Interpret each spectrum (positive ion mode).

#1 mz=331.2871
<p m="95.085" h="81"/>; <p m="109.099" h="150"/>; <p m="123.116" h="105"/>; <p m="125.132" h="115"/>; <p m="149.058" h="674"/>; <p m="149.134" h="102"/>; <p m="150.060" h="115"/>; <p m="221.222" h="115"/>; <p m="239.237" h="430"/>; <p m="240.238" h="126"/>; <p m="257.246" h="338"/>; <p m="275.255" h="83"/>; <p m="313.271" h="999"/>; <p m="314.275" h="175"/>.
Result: Ion C19H39O4+, likely [M+H]+ of C19H38O4; structure open. tR 7.1 min.
Peaks:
95.085 C7H11+
109.099 C8H13+
123.116 C9H15+
125.132 C9H17+
239.237 C16H31O+ (loss of C3H8O3)
257.246 C16H33O2+ (loss of C3H6O2)
275.255 C16H35O3+ (loss of C3H4O)
313.271 C19H37O3+ (loss of H2O)

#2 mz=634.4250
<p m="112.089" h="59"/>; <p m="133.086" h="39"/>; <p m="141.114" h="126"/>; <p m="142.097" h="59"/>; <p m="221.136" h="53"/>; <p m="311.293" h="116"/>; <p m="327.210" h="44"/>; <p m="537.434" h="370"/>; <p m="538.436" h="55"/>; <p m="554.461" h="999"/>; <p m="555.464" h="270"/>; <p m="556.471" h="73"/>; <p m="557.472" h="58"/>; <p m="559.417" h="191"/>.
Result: Ion formula probably C29H64NO11S+. A better scan would help confirm this. tR 8.2 min.

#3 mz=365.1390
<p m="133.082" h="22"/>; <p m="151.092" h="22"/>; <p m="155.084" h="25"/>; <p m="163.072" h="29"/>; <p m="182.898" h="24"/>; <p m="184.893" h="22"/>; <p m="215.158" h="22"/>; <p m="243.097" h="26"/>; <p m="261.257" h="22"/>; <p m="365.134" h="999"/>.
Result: Composition C20H22NaO5+; not identified further. Another ion of the same compound would help confirm this. tR 8.4 min.

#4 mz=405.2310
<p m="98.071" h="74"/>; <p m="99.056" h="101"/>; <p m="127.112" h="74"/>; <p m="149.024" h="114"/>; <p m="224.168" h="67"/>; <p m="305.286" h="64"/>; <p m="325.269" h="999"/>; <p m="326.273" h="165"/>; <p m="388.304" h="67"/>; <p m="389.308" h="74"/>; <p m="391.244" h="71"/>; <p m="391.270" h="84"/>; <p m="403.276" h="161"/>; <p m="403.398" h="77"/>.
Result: Ion C18H38NaO6S+, likely [M+Na]+ of C18H38O6S; structure open. Likely class: Organic sulfuric acids and derivatives. A better scan would help confirm this. tR 7.1 min.
Ranked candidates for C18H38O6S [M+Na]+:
2-(2-tetradecoxyethoxy)ethyl hydrogen sulfate, CCCCCCCCCCCCCCOCCOCCOS(=O)(=O)O 0.35
none of these 0.65
Peaks:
127.112 C8H15O+
325.269 C18H38NaO3+ (loss of SO3)

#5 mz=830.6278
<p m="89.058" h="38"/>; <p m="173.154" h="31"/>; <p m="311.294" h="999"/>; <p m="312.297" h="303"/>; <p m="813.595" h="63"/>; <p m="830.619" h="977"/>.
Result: [M+NH4]+ of C42H84O14; a weak lead is CCCCCCCCCCCCCCCCCC(=O)OCCOCCOCCOCCOCCOCCOCCOCCOCCOCCOCCOCCO or something close to it. Likely class: Fatty Acyls. tR 8.1 min.
Ranked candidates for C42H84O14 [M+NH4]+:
CCCCCCCCCCCCCCCCCC(=O)OCCOCCOCCOCCOCCOCCOCCOCCOCCOCCOCCOCCO 0.68
none of these 0.32
Peaks:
311.294 C20H39O2+
813.595 C42H85O14+ (loss of NH3)
830.619 precursor

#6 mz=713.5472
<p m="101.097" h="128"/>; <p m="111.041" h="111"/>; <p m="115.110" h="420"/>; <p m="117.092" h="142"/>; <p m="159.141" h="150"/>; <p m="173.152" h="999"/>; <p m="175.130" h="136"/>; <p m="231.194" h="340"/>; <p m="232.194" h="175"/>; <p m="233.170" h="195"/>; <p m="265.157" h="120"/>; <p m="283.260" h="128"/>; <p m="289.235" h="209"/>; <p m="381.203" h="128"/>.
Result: Ion C37H77O12+, likely [M+H]+ of C37H76O12; structure open. A better scan would help confirm this. tR 7.2 min.
Ranked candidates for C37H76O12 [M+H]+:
CCCCOCC(C)OCC(C)OCC(C)OCC(C)OCC(C)OCC(C)OCC(C)OCC(C)OCC(C)OCC(C)OCC(C)O 0.16
CCCCOC(C)COC(C)COC(C)COC(C)COC(C)COC(C)COC(C)COC(C)COC(C)COC(C)COC(C)CO 0.11
none of these 0.73
Peaks:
101.097 C6H13O+
115.110 C7H15O+
117.092 C6H13O2+
173.152 C10H21O2+
175.130 C9H19O3+
231.194 C13H27O3+
265.157 C19H21O+
283.260 C18H35O2+
289.235 C16H33O4+

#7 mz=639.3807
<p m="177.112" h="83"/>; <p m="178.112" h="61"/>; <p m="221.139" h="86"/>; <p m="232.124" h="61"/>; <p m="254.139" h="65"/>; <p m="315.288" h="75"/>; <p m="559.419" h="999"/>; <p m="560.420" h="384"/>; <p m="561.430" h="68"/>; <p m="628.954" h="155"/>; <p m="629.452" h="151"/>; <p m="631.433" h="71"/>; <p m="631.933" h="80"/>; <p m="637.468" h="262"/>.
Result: Ion C29H60NaO11S+, likely [M+Na]+ of C29H60O11S; structure open. A better scan would help confirm this. tR 8.2 min.
Ranked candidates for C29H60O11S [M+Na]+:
CCCCCCCCCCCCCCCOCCOCCOCCOCCOCCOCCOCCOS(=O)(=O)O (in silico) 0.16
none of these 0.84
Peaks:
177.112 C8H17O4+
221.139 C10H21O5+
315.288 C19H39O3+
559.419 C29H60NaO8+ (loss of SO3)

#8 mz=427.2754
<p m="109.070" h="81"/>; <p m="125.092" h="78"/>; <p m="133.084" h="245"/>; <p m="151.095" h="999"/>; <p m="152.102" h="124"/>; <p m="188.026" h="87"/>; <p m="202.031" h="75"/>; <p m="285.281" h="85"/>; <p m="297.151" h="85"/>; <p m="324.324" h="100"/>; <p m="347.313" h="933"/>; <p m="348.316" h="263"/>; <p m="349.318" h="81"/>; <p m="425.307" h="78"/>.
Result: [M+H]+ of C20H42O7S; a weak lead is 2-[2-(2-tetradecoxyethoxy)ethoxy]ethyl hydrogen sulfate, CCCCCCCCCCCCCCOCCOCCOCCOS(=O)(=O)O or something close to it. A better scan would help confirm this. tR 7.3 min.
Ranked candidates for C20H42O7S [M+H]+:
2-[2-(2-tetradecoxyethoxy)ethoxy]ethyl hydrogen sulfate, CCCCCCCCCCCCCCOCCOCCOCCOS(=O)(=O)O 0.52
none of these 0.48
Peaks:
133.084 C6H13O3+
151.095 C6H15O4+
347.313 C20H43O4+ (loss of SO3)

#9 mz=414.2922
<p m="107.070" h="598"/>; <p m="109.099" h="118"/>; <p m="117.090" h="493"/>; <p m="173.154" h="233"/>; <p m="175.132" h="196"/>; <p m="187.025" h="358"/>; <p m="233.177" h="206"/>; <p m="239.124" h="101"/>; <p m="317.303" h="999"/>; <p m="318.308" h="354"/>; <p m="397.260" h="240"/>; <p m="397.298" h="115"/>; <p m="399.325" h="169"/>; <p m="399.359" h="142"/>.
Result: Ion formula probably C19H44NO6S+. A better scan would help confirm this. tR 7.6 min.
Ranked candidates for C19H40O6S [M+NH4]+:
2-(2-pentadecoxyethoxy)ethyl hydrogen sulfate, CCCCCCCCCCCCCCCOCCOCCOS(=O)(=O)O 0.30
none of these 0.70
Peaks:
107.070 C4H11O3+
109.099 C8H13+
117.090 C6H13O2+
173.154 C10H21O2+
175.132 C9H19O3+
317.303 C19H41O3+ (loss of H3NO3S)
397.260 C19H41O6S+ (loss of NH3)

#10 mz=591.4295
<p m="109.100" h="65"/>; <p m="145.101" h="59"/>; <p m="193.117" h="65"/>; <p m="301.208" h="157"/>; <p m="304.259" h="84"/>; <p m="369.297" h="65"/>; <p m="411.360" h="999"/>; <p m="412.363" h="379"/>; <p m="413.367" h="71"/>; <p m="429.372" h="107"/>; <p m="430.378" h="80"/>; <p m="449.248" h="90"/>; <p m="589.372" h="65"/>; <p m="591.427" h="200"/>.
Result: Ion C35H59O7+, likely [M+H]+ of C35H58O7; structure open. A better scan would help confirm this. tR 7.2 min.
Ranked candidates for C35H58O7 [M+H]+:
CCC(CCC(C)C1CCC2C3C(=O)C=C4CC(OC5OC(CO)C(O)C(O)C5O)CCC4(C)C3CCC12C)C(C)C 0.33
none of these 0.67
Peaks:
109.100 C8H13+
145.101 C11H13+
369.297 C22H41O4+
411.360 C29H47O+
429.372 C29H49O2+
449.248 C25H37O7+
591.427 precursor

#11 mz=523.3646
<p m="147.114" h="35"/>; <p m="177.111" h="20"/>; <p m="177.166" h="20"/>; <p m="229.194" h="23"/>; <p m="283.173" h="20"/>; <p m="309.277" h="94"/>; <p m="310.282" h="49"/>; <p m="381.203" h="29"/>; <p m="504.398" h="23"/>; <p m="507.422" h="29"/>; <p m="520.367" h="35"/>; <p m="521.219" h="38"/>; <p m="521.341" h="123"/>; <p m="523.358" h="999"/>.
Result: Ion formula probably C28H52NaO7+. Another ion of the same compound would help confirm this. tR 7.8 min.

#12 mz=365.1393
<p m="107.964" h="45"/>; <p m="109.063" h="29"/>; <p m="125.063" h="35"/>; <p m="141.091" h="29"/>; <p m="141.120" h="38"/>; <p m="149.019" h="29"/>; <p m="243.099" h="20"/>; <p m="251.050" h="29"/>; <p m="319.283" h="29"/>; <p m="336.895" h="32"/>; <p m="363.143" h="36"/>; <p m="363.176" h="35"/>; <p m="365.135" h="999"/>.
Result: Ion formula probably C20H22NaO5+. Another ion of the same compound would help confirm this. tR 8.3 min.

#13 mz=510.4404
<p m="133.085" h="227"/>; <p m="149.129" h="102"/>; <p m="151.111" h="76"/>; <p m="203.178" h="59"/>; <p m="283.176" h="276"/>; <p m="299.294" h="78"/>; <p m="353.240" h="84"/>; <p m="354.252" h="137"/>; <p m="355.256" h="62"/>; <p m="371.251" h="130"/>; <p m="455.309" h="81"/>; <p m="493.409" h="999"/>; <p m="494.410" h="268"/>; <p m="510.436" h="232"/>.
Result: Ion C27H60NO7+, likely [M+NH4]+ of C27H56O7; structure open. A better scan would help confirm this. tR 7.7 min.
Ranked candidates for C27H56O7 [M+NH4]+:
CCCCCCCCCCCCCCCOCCOCCOCCOCCOCCOCCO 0.44
none of these 0.56
Peaks:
151.111 C10H15O+
203.178 C15H23+
283.176 C12H27O7+
493.409 C27H57O7+ (loss of NH3)
510.436 precursor

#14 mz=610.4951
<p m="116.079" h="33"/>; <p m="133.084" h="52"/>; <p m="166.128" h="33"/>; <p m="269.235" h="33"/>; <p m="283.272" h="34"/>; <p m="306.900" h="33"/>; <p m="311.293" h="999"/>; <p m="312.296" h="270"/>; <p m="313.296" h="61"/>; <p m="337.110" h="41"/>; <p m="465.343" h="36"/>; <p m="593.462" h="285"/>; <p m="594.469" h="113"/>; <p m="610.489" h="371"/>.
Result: [M+NH4]+ of C32H64O9; a weak lead is CCCCCCCCCCCCCCCCCC(=O)OCCOCCOCCOCCOCCOCCOCCO or something close to it. tR 8.2 min.
Ranked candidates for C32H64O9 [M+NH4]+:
CCCCCCCCCCCCCCCCCC(=O)OCCOCCOCCOCCOCCOCCOCCO 0.53
none of these 0.47
Peaks:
311.293 C20H39O2+
593.462 C32H65O9+ (loss of NH3)
610.489 precursor

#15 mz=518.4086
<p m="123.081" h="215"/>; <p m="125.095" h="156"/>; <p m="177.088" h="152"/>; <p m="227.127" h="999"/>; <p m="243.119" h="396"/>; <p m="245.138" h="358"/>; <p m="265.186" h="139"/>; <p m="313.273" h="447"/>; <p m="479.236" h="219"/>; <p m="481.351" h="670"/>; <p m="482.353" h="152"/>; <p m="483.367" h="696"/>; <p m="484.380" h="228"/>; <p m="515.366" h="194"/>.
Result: Ion formula probably C28H56NO7+. tR 7.8 min.
Peaks:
123.081 C8H11O+
125.095 C8H13O+
177.088 C11H13O2+
227.127 C12H19O4+
243.119 C12H19O5+
245.138 C12H21O5+
313.273 C19H37O3+
483.367 C28H51O6+ (loss of H2O + NH3)

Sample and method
Organism: Homo sapiens
Mass spectrometer: maXis
Material: skin swab
Data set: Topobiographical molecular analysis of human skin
